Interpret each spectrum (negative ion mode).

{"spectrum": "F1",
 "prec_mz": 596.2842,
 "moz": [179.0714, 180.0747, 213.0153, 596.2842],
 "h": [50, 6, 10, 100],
 "ion": ["C10H11O3-", "", "", "precursor"]}
Interpretation: Composition C26H47NO12P-; not identified further. Class: Glycerophospholipids. This scan alone may not settle the call.

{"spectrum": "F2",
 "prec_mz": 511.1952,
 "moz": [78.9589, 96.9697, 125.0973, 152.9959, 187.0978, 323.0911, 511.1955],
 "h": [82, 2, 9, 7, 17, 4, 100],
 "ion": ["O3P-", "", "C8H13O-", "C3H6O5P-", "C9H15O4-", "C12H20O8P-", "precursor"]}
Interpretation: Tentatively the lipid PA 18:2;O4 (C21H37O12P, [M-H]-).

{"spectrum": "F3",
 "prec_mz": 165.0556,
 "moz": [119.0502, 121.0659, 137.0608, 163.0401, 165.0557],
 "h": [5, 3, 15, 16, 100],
 "ion": ["C8H7O-", "C8H9O-", "C8H9O2-", "", "precursor"]}
Interpretation: Composition C9H9O3-; not identified further.

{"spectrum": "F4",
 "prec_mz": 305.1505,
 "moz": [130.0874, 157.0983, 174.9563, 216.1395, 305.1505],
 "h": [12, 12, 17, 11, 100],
 "ion": ["C6H12NO2-", "C7H13N2O2-", "", "C14H18NO-", "precursor"]}
Interpretation: Likely formula C16H22N2O4 ([M-H]-, ion C16H21N2O4-). Class: Carboxylic acids and derivatives. This scan alone may not settle the call.
Structure candidates for C16H22N2O4 [M-H]-, most likely first: CCC(C)C(NC=O)C(=O)NC(Cc1ccccc1)C(=O)O (in silico), p=0.08; CC(C)CC(NC=O)C(=O)NC(Cc1ccccc1)C(=O)O (in silico), p=0.04; none of these, p=0.88

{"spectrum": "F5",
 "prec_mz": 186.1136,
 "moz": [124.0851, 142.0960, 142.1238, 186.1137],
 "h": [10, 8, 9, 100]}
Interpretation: Likely formula C9H17NO3 ([M-H]-, ion C9H16NO3-).

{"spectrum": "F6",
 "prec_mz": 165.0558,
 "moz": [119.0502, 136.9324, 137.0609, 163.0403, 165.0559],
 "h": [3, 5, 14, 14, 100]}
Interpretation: Composition C9H9O3-; not identified further.

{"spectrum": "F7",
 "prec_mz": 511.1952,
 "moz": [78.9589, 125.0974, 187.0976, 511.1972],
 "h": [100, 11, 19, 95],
 "ion": ["O3P-", "C8H13O-", "C9H15O4-", "precursor"]}
Interpretation: Tentatively the lipid PA 18:2;O4 (C21H37O12P, [M-H]-).

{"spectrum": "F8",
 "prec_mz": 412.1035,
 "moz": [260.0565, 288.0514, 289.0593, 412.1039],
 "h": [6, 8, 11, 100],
 "ion": ["C13H10NO5-", "C14H10NO6-", "C14H11NO6-•", "precursor"]}
Interpretation: Likely formula C21H19NO8 ([M-H]-, ion C21H18NO8-). This scan alone may not settle the call.

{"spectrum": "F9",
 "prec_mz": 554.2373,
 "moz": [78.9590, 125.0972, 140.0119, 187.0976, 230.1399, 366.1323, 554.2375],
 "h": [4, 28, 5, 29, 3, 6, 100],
 "ion": ["O3P-", "C8H13O-", "C2H7NO4P-", "C9H15O4-", "C11H20NO4-", "C14H25NO8P-", "precursor"]}
Interpretation: Tentatively the lipid PE 18:2;O4 (C23H42NO12P, [M-H]-).

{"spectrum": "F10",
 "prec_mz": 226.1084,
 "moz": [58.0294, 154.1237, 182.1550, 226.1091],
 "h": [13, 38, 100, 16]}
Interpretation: Composition C11H16NO4-; not identified further. This scan alone may not settle the call. Much of the strong signal is not assigned to this ion.

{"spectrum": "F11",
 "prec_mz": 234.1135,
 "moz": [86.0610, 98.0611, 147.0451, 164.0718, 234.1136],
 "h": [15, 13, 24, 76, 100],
 "ion": ["C4H8NO-", "C5H8NO-", "C9H7O2-", "C9H10NO2-", "precursor"]}
Interpretation: [M-H]- of C13H17NO3, probably Phe-C4:0, CCCC(=O)NC(Cc1ccccc1)C(=O)O.
Structure candidates for C13H17NO3 [M-H]-, most likely first: Phe-C4:0, CCCC(=O)NC(Cc1ccccc1)C(=O)O, p=0.83; 2-(2-methylpropanoylamino)-3-phenylpropanoic acid, CC(C)C(=O)NC(Cc1ccccc1)C(=O)O, p=0.10; none of these, p=0.07

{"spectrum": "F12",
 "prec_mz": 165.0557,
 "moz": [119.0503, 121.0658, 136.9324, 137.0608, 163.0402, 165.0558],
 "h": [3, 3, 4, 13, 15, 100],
 "ion": ["C8H7O-", "C8H9O-", "", "C8H9O2-", "", "precursor"]}
Interpretation: Composition C9H9O3-; not identified further.

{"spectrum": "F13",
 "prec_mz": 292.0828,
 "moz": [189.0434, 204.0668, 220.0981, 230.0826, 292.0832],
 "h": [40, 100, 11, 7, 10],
 "ion": ["C10H7NO3-•", "C11H10NO3-", "C12H14NO3-", "C13H12NO3-", "precursor"]}
Interpretation: Likely formula C14H15NO6 ([M-H]-, ion C14H14NO6-).

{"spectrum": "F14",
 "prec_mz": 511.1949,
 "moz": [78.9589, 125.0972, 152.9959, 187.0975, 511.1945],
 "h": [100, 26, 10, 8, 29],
 "ion": ["O3P-", "C8H13O-", "C3H6O5P-", "C9H15O4-", "precursor"]}
Interpretation: Tentatively the lipid PA 18:2;O4 (C21H37O12P, [M-H]-).

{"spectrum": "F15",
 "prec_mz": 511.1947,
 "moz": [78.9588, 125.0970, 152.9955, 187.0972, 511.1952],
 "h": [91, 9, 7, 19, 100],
 "ion": ["O3P-", "C8H13O-", "C3H6O5P-", "C9H15O4-", "precursor"]}
Interpretation: Tentatively the lipid PA 18:2;O4 (C21H37O12P, [M-H]-).

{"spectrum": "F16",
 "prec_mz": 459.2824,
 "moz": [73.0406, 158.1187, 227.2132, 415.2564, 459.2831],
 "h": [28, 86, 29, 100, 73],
 "ion": ["C2H5N2O-", "C8H16NO2-", "C13H27N2O-", "C19H35N4O6-", "precursor"]}
Interpretation: Likely formula C21H40N4O7 ([M-H]-, ion C21H39N4O7-). This scan alone may not settle the call.
